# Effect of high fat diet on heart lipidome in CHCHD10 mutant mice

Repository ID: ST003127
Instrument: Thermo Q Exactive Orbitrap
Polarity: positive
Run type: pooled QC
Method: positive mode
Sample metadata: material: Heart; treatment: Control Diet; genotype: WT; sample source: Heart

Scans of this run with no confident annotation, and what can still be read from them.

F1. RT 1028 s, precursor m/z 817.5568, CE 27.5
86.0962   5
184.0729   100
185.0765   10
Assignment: Ion formula probably C47H79NO8P+. The spectrum may be mixed.

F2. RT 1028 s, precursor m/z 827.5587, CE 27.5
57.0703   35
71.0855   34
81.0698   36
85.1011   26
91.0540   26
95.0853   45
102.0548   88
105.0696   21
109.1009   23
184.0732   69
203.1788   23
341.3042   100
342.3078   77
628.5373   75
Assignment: Likely the lipid PS 39:4 (C45H80NO10P, [M+H]+). What was isolated is the M+1 isotope of that ion. Estimated probability 0.82.

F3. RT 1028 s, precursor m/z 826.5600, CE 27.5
57.0702   22 [C4H9+]
71.0855   21 [C5H11+]
81.0698   24 [C6H9+]
85.1010   15 [C6H13+]
91.0541   14 [C7H7+]
95.0854   28 [C7H11+]
102.0548   53 [C4H8NO2+]
105.0697   14 [C8H9+]
109.1009   17 [C8H13+]
119.0853   17 [C9H11+]
184.0730   26
203.1792   16 [C15H23+]
341.3041   100 [C21H41O3+]
627.5336   57 [C41H71O4+ loss of C4H10NO6P]
Assignment: Likely formula C45H80NO10P ([M+H]+, ion C45H81NO10P+). Class: Glycerophospholipids. Estimated probability 0.90.
Candidates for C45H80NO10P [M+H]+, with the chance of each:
  CCCCCC=CCC=CCC=CCC=CCCCC(=O)OC(COC(=O)CCCCCCCCCCCCCCCCC)COP(=O)(O)OCCNCC(=O)O 30%
  CCCCCC=CCC=CCC=CCC=CCCCC(=O)OCC(COP(=O)(O)OCCNCC(=O)O)OC(=O)CCCCCCCCCCCCCCCCC (in silico) 3%
  not listed 67%

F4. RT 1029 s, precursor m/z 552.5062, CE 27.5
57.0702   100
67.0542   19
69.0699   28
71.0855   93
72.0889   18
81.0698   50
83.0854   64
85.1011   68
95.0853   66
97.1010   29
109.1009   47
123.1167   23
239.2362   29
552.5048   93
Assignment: Ion formula probably C35H67O4+.

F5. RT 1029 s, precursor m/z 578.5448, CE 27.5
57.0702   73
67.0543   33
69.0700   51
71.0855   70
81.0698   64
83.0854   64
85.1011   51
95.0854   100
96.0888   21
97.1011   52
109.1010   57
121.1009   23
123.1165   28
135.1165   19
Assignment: By mass alone: 135.1165 C10H15+, 123.1165 C9H15+, 121.1009 C9H13+, 109.1010 C8H13+, 97.1011 C7H13+, 95.0854 C7H11+, 85.1011 C6H13+, 83.0854 C6H11+, 81.0698 C6H9+, 71.0855 C5H11+, 69.0700 C5H9+, 67.0543 C5H7+, 57.0702 C4H9+. No formula scored well. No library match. The spectrum may be mixed.

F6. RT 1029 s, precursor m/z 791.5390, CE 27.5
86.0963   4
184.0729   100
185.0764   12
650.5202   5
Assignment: Composition C45H77NO8P+; not identified further. Class: Glycerophospholipids. What was isolated is the M+1 isotope of that ion. Estimated probability 0.95. The spectrum may be mixed.

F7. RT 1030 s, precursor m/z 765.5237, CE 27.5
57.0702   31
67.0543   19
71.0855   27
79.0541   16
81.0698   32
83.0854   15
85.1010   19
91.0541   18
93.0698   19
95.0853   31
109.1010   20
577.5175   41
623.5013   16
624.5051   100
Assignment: Composition C43H75NO8P+; not identified further. Class: Glycerophospholipids. What was isolated is the M+1 isotope of that ion. Estimated probability 0.98.

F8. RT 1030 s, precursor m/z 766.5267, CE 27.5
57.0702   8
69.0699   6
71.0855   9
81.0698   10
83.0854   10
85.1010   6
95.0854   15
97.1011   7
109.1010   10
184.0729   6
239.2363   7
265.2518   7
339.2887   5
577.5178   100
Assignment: By mass alone: 109.1010 C8H13+, 97.1011 C7H13+, 95.0854 C7H11+, 85.1010 C6H13+, 83.0854 C6H11+, 81.0698 C6H9+, 71.0855 C5H11+, 69.0699 C5H9+, 57.0702 C4H9+. No formula scored well. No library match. The spectrum may be mixed.

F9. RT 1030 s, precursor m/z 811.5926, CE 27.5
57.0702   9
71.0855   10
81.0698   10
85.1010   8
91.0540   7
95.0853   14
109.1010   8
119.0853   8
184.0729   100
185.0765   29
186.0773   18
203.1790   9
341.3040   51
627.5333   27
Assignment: By mass alone: 119.0853 C9H11+, 109.1010 C8H13+, 95.0853 C7H11+, 91.0540 C7H7+, 85.1010 C6H13+, 81.0698 C6H9+, 71.0855 C5H11+, 57.0702 C4H9+. No formula scored well. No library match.

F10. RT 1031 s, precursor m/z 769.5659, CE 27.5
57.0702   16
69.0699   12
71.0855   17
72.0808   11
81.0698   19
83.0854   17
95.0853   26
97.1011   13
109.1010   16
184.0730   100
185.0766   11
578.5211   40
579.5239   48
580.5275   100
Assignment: By mass alone: 109.1010 C8H13+, 97.1011 C7H13+, 95.0853 C7H11+, 83.0854 C6H11+, 81.0698 C6H9+, 72.0808 C4H10N+, 71.0855 C5H11+, 69.0699 C5H9+, 57.0702 C4H9+. No formula scored well. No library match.

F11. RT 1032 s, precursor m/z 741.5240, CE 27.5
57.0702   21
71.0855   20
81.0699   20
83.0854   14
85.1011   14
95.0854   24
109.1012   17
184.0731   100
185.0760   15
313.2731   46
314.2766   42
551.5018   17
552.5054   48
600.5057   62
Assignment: Composition C41H75NO8P+; not identified further. Class: Glycerophospholipids. What was isolated is the M+1 isotope of that ion. Estimated probability 0.98.

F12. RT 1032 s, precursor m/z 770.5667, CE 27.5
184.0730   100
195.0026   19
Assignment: Ion formula probably C43H81NO8P+. Estimated probability 0.83.

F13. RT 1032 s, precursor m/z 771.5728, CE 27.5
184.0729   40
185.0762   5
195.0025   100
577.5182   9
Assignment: Ion formula probably C43H81NO8P+. What was isolated is the M+1 isotope of that ion. The spectrum may be mixed.

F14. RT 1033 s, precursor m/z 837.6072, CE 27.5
57.0702   16 [C4H9+]
67.0543   14 [C5H7+]
71.0855   16 [C5H11+]
81.0698   18 [C6H9+]
85.1011   12 [C6H13+]
91.0542   11 [C7H7+]
93.0697   13 [C7H9+]
95.0853   20 [C7H11+]
109.1010   12 [C8H13+]
184.0729   100
185.0766   30
186.0773   17
652.5363   42
653.5477   24
Assignment: Ion formula probably C47H86N2O8P+. This ion alone may not settle the call. Estimated probability 0.77. The spectrum may be mixed.

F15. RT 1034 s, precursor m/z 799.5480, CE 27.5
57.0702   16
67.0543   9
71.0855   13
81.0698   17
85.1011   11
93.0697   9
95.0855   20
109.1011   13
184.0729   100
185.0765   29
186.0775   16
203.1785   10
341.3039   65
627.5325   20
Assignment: By mass alone: 109.1011 C8H13+, 95.0855 C7H11+, 93.0697 C7H9+, 85.1011 C6H13+, 81.0698 C6H9+, 71.0855 C5H11+, 67.0543 C5H7+, 57.0702 C4H9+. No formula scored well. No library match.

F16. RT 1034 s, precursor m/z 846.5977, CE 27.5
86.0963   4 [C5H12N+]
184.0730   100
Assignment: Ion formula probably C49H85NO8P+. Class: Glycerophospholipids. Estimated probability 0.82.

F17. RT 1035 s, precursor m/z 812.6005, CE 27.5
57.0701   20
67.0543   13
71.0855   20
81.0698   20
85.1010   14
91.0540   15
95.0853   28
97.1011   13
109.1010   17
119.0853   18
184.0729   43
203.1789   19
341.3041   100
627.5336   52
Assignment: By mass alone: 119.0853 C9H11+, 109.1010 C8H13+, 97.1011 C7H13+, 95.0853 C7H11+, 91.0540 C7H7+, 85.1010 C6H13+, 81.0698 C6H9+, 71.0855 C5H11+, 67.0543 C5H7+, 57.0701 C4H9+. Commonly read as 91.0540 (benzyl or tropylium), though other structures fit. No formula scored well. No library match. The spectrum may be mixed.

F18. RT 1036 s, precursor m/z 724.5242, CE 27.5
67.0544   12 [C5H7+]
69.0699   10 [C5H9+]
81.0698   16 [C6H9+]
83.0855   8 [C6H11+]
93.0697   6 [C7H9+]
95.0854   20 [C7H11+]
107.0853   6 [C8H11+]
109.1012   11 [C8H13+]
121.1009   6 [C9H13+]
123.1166   6 [C9H15+]
133.1007   6 [C10H13+]
290.2830   6 [C20H36N+]
337.2729   100 [C21H37O3+]
388.2598   16 [C20H39NO4P+]
Assignment: Likely the lipid PE O-36:5 (C41H74NO7P, [M+H]+). Estimated probability 0.86.

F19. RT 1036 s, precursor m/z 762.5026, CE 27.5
86.0963   4 [C5H12N+]
120.9659   5
164.0079   7 [C2H8NNaO4P+]
184.0730   100
185.0765   24
186.0773   22
621.4840   7 [C39H66NaO4+ loss of C2H8NO4P]
Assignment: Ion formula probably C41H74NNaO8P+. Class: Glycerophospholipids. Estimated probability 0.74. The spectrum may be mixed.

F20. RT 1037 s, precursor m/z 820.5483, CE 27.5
86.0963   4 [C5H12N+]
184.0730   100
Assignment: Likely the lipid PC 38:7;O (C46H78NO9P, [M+H]+). Estimated probability 0.89. The spectrum may be mixed.

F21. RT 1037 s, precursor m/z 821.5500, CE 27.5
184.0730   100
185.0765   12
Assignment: Likely the lipid PC 38:7;O (C46H78NO9P, [M+H]+). What was isolated is the M+1 isotope of that ion. Estimated probability 0.82. The spectrum may be mixed.

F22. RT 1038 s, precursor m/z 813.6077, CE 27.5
57.0702   24 [C4H9+]
71.0855   25 [C5H11+]
81.0698   25 [C6H9+]
85.1011   21 [C6H13+]
95.0853   30 [C7H11+]
109.1010   15 [C8H13+]
119.0853   16 [C9H11+]
184.0729   100
185.0764   30
186.0774   20
203.1791   15 [C15H23+]
341.3041   61 [C21H41O3+]
342.3077   59
628.5363   57
Assignment: Ion formula probably C45H86N2O8P+. This ion alone may not settle the call. Estimated probability 0.78. The spectrum may be mixed.

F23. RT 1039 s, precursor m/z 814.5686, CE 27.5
57.0702   52 [C4H9+]
71.0855   54 [C5H11+]
81.0698   24 [C6H9+]
85.1011   43 [C6H13+]
86.0963   71 [C5H12N+]
95.0853   28 [C7H11+]
146.9815   100 [C2H5NaO4P+]
184.0730   79
185.0766   30
341.3042   34 [C21H41O3+]
342.3074   34
629.5439   58
631.5045   84
755.4959   55 [C43H73NaO7P+ loss of C3H9N]
Assignment: Likely the lipid PC O-38:6 (C46H82NO7P, [M+Na]+). This ion alone may not settle the call. Estimated probability 0.72.

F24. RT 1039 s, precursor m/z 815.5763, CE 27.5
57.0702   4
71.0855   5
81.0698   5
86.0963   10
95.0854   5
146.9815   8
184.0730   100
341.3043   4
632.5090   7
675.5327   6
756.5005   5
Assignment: By mass alone: 95.0854 C7H11+, 86.0963 C5H12N+, 71.0855 C5H11+. No formula scored well. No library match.

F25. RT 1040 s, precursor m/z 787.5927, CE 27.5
184.0730   100
185.0765   31
186.0774   22
603.5330   7 [C39H71O4+ loss of C4H13N2O4P]
Assignment: Ion formula probably C43H84N2O8P+. This ion alone may not settle the call. Estimated probability 0.52.

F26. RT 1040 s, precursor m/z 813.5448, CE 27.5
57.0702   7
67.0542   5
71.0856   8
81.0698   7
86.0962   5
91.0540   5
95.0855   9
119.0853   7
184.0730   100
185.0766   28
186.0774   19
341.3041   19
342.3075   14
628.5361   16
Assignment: Likely the lipid PS 38:4 (C44H78NO10P, [M+H]+). What was isolated is the M+1 isotope of that ion. Estimated probability 0.87.

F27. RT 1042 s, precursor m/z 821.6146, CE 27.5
86.0963   5 [C5H12N+]
184.0730   100
185.0765   19
186.0773   7
Assignment: Ion formula probably C47H86N2O7P+. This ion alone may not settle the call. Estimated probability 0.71. The spectrum may be mixed.

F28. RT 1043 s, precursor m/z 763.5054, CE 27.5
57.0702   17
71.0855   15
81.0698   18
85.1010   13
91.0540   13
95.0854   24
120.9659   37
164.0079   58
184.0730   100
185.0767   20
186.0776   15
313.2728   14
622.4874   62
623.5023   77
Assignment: Ion formula probably C41H74NNaO8P+. What was isolated is the M+1 isotope of that ion. Estimated probability 0.70.

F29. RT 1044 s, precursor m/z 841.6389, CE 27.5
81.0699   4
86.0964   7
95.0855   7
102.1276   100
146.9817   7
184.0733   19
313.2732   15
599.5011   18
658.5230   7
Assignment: By mass alone: 102.1276 C6H16N+, 95.0855 C7H11+, 86.0964 C5H12N+. No formula scored well. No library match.
